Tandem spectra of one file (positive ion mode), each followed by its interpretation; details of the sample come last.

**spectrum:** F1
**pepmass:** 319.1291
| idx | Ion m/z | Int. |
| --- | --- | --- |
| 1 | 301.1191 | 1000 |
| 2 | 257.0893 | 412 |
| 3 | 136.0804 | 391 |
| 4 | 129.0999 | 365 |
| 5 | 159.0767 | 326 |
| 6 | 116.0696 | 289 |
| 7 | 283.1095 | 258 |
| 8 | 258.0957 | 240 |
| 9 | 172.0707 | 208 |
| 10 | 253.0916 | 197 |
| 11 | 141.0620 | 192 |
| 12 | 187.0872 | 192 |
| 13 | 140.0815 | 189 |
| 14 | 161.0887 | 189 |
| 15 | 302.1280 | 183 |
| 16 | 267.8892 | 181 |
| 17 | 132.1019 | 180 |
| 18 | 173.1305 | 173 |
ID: Neutral losses: H2O to 301.1191. Small ions: 159.0767 C6H11N2O3+. RT 0.9 min.

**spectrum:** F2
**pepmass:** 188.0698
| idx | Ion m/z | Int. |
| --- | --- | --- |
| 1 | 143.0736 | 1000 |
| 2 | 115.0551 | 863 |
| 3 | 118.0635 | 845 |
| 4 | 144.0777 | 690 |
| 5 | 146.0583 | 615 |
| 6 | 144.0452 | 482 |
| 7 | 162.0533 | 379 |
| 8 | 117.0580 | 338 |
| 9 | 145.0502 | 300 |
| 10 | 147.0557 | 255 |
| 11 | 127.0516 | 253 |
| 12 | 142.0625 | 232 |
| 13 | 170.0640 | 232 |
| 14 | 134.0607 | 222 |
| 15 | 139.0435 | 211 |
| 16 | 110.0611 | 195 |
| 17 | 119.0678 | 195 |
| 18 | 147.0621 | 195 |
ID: Tentative composition C9H11NNaO2+. RT 0.9 min.

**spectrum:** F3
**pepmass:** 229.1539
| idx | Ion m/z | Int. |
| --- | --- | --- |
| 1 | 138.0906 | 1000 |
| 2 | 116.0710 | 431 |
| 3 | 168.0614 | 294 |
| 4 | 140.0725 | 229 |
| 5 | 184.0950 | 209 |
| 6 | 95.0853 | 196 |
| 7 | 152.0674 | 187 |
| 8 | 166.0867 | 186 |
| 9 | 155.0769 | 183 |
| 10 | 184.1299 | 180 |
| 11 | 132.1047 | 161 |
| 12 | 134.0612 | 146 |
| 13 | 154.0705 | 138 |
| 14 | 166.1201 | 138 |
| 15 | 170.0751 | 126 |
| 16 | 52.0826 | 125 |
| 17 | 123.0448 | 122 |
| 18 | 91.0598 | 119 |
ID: Neutral losses: C2H7N to 184.0950, C3H9NO2 to 138.0906. Small ions: 116.0710 C5H10NO2+. RT 1.1 min.

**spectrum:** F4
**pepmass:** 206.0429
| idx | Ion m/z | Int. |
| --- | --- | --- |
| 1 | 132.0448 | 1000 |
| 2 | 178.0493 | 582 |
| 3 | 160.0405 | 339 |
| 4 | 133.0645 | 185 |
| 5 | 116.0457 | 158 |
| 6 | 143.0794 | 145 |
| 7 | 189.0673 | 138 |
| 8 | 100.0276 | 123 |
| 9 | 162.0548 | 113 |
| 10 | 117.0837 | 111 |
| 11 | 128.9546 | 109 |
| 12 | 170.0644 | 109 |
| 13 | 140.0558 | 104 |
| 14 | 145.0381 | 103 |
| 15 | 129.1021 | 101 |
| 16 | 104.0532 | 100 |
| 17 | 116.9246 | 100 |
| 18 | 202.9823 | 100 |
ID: Neutral losses: HCl to 170.0644. RT 1.5 min.

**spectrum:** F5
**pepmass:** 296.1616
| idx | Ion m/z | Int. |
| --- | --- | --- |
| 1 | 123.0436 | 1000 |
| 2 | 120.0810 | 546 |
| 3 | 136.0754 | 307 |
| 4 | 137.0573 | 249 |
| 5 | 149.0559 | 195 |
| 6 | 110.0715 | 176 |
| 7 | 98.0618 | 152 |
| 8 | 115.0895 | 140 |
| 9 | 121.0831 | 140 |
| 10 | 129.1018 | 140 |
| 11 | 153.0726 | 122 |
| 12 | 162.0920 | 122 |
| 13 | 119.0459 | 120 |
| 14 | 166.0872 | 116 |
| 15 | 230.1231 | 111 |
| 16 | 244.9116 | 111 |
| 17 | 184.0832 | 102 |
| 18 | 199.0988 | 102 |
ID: Small ions: 120.0810 C8H10N+, 98.0618 C5H8NO+. Often a marker: 120.0810 (phenylalanine immonium); isomers are possible. RT 1.6 min.

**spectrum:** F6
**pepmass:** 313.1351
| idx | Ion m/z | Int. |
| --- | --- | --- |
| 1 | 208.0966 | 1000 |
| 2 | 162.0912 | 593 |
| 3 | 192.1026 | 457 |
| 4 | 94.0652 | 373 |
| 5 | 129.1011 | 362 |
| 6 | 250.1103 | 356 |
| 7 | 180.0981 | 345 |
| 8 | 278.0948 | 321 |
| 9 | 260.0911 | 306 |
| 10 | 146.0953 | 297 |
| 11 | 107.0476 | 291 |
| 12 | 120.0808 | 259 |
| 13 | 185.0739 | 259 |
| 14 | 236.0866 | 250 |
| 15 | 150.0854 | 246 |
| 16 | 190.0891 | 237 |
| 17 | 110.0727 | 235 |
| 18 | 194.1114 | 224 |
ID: Small ions: 94.0652 C6H8N+. RT 2.3 min.

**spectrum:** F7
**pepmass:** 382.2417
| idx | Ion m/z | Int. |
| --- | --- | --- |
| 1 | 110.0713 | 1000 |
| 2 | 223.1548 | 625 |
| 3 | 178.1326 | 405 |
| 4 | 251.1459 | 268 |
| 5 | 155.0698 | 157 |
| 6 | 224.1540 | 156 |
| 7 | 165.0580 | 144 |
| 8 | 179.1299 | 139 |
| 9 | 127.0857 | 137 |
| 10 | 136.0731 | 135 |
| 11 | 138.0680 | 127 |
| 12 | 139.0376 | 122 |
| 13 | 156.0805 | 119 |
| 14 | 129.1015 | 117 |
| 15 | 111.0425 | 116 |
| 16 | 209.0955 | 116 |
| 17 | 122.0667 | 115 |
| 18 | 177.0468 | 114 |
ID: Small ions: 110.0713 C5H8N3+. Often a marker: 110.0713 (histidine immonium); isomers are possible. RT 2.4 min.

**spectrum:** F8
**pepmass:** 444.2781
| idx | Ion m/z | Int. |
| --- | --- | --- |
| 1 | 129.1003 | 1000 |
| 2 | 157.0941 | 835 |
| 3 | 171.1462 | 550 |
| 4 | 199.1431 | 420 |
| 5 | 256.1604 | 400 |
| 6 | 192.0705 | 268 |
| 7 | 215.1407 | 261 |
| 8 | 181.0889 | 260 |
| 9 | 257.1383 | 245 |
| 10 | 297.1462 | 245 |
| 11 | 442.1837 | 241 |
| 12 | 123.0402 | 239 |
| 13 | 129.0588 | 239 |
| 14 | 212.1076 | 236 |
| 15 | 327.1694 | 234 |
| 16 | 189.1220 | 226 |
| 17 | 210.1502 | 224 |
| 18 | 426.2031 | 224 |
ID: No confident match or formula. RT 2.7 min.

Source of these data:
Species: Homo sapiens
Instrument: maXis
Study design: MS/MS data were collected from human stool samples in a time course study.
Method: maXis instrument, MS/MS
Material: stool
Title: Human Stool Study from Human Stool
